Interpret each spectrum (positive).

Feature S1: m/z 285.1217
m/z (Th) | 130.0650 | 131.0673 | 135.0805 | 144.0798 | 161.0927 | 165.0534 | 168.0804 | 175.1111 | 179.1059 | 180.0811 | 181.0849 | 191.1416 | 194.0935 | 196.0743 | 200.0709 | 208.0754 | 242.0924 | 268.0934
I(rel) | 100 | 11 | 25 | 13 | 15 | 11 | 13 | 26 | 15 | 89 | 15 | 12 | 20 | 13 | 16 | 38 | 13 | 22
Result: Precursor loses NH3 to 268.0934. Tentative formulas, best first: C16H17N2O3+ (81% of fragment height). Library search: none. It comes off at 3.8 min.

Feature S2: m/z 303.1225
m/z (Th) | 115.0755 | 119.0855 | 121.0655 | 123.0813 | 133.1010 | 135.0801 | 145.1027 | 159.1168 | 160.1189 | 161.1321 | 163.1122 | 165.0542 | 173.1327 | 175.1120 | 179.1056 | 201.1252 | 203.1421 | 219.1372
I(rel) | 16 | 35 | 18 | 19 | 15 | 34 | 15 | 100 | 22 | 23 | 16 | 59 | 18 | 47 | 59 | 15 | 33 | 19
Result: Tentative formulas, best first: C17H19O5+ (88% of fragment height). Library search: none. It comes off at 3.8 min.

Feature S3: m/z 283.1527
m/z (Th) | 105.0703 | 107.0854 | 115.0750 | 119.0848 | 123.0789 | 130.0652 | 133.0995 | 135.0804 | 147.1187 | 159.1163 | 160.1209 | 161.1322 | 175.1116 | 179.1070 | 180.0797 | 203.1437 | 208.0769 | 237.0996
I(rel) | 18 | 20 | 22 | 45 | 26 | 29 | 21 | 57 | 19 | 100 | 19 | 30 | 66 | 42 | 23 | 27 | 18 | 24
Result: No formula scored well. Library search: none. It comes off at 3.8 min.

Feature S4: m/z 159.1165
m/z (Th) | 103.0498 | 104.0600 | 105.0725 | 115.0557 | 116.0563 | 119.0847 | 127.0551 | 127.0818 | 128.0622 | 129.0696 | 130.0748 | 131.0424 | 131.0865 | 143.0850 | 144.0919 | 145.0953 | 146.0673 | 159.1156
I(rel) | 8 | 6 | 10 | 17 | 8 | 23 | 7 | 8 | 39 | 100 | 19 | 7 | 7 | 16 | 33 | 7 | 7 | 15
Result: Peaks explained: 143.0850 C11H11+, 129.0696 C10H9+, 119.0847 C9H11+, 115.0557 C9H7+. Tentative composition C12H15+. Confidence 0.80. It comes off at 3.9 min.

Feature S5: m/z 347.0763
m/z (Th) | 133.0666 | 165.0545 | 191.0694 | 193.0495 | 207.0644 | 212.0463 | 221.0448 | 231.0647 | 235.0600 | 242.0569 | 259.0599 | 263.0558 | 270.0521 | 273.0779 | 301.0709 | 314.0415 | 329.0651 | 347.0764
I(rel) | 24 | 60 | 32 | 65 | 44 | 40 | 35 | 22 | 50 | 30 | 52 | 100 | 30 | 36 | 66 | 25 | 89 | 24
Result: Precursor loses H2O to 329.0651, CH2O2 to 301.0709, C2H2O3 to 273.0779. Tentative formulas, best first: C17H15O8+ (93% of fragment height); C15H16NaO8+ (97% of fragment height). Under C17H15O8+: assigned ions: 329.0651 C17H13O7+, 301.0709 C16H13O6+, 263.0558 C13H11O6+. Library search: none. It comes off at 4.1 min.

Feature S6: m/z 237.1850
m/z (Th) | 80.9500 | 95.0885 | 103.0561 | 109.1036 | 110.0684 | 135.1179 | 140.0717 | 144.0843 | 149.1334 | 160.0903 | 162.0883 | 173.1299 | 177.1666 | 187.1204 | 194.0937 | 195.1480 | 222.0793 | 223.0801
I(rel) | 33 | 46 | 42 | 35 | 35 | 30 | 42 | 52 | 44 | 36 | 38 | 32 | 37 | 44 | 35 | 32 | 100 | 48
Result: Low-mass fragments fit 135.1179 C10H15+. No formula scored well. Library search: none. It comes off at 4.1 min.

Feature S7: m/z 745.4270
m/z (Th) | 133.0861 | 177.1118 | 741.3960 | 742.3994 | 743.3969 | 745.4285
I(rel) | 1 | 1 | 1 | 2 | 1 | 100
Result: Tentative composition C32H66NaO17+. Another ion of the same compound would help confirm this. It comes off at 4.4 min.

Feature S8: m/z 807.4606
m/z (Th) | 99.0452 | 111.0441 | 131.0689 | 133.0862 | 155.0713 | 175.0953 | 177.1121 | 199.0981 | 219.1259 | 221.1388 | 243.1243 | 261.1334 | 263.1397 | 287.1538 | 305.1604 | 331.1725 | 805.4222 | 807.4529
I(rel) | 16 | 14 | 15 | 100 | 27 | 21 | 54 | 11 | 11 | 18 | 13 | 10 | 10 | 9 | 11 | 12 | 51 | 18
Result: Main product ions: 177.1121 C8H17O4+, 175.0953 C8H15O4+, 155.0713 C8H11O3+, 133.0862 C6H13O3+. Tentative composition C36H71O19+. Confidence 0.53. It comes off at 4.5 min.

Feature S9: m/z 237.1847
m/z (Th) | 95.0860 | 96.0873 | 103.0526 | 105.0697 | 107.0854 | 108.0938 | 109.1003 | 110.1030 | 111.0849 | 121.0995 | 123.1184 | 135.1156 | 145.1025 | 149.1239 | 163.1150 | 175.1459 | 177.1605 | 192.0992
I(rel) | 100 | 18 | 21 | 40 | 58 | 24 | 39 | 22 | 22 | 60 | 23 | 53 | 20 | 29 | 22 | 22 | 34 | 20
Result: Assigned ions: 107.0854 C8H11+, 95.0860 C7H11+. Tentative composition C15H25O2+. Much of the strong signal is not assigned to this ion. It comes off at 4.7 min.

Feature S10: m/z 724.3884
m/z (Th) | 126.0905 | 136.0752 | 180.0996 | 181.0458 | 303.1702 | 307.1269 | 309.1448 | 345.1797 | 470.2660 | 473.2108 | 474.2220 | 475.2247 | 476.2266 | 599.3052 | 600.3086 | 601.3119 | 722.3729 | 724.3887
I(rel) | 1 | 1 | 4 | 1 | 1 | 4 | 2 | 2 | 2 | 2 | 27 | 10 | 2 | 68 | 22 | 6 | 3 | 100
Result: Tentative formulas, best first: C44H54NO8+ (97% of fragment height); C37H58NO13+ (97% of fragment height). Top candidate: [M+H]+ of C44H53NO8. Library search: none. It comes off at 5.2 min.

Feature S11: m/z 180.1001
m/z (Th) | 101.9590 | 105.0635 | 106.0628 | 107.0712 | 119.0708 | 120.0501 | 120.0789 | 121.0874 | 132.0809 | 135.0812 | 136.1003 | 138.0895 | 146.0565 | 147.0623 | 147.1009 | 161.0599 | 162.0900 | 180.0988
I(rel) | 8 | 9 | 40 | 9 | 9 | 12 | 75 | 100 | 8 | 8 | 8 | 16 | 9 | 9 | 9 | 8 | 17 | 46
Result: Precursor loses H2O to 162.0900, C2H2O to 138.0895, C2H4O2 to 120.0789. Main product ions: 120.0789 C6H11NNa+, 106.0628 C5H9NNa+. Tentative composition C8H15NNaO2+. Confidence 0.55. It comes off at 5.4 min.

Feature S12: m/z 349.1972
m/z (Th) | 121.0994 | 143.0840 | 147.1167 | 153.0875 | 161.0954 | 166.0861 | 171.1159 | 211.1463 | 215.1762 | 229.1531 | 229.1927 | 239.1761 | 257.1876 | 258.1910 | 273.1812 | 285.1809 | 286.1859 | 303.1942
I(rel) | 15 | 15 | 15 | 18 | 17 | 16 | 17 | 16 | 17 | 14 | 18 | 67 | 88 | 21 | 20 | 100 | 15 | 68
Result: Precursor loses CH2O2 to 303.1942, CH2O2 + H2O to 285.1809. Tentative formulas, best first: C15H29N2O7+ (88% of fragment height). Top candidate: [M+H]+ of C15H28N2O7. Under C15H29N2O7+: peaks explained: 285.1809 C14H25N2O4+, 257.1876 C13H25N2O3+. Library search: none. It comes off at 5.4 min.

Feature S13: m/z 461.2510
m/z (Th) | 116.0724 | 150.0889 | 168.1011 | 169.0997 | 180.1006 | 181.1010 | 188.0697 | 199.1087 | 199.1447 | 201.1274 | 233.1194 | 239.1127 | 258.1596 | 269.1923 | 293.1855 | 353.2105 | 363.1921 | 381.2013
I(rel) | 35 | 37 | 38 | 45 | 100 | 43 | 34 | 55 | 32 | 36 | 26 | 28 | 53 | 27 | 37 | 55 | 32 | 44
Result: Low-mass fragments fit 116.0724 C5H10NO2+. Tentative formulas, best first: C21H37N2O9+ (100% of fragment height). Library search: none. It comes off at 5.5 min.

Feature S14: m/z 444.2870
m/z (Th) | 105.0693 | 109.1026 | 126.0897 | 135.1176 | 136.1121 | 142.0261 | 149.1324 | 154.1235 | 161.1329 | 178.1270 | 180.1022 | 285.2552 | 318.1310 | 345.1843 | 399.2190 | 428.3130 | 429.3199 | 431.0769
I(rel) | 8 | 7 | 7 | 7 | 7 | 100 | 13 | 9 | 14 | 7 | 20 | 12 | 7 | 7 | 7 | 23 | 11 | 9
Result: Low-mass fragments fit 109.1026 C8H13+. No formula scored well. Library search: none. It comes off at 5.7 min.

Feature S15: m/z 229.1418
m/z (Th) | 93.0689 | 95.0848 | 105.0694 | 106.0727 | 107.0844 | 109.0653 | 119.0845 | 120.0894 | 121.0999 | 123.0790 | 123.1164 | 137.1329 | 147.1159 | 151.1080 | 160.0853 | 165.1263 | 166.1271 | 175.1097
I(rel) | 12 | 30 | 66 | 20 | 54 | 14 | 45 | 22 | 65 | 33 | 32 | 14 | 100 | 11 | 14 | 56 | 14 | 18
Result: Precursor loses 3 H2O to 175.1097, CH2O2 + H2O to 165.1263. No formula scored well. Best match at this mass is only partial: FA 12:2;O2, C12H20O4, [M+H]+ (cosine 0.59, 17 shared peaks). It comes off at 5.9 min.

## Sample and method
Organisms in the study include: Homo sapiens, Rattus norvegicus
MS platform: maXis
Preparation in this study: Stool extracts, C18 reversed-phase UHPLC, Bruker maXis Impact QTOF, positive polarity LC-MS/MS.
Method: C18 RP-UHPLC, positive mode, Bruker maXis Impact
Material: stool
Study: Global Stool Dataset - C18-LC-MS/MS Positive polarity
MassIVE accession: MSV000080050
